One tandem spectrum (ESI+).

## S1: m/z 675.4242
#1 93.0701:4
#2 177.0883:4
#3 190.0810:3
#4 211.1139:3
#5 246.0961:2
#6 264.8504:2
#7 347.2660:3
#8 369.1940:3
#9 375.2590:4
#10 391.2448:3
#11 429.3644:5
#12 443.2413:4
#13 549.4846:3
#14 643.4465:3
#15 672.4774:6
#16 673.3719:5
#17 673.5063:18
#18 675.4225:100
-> By mass alone: 93.0701 C7H9+. tR 12.3 min.

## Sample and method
Species: Citrus sinensis
Mass spectrometer: maXis 4G
Preparation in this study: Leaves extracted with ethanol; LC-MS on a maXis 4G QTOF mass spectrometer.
Material: leaf
Method: maXis 4G LC-MS
Extract: ethanol
Study: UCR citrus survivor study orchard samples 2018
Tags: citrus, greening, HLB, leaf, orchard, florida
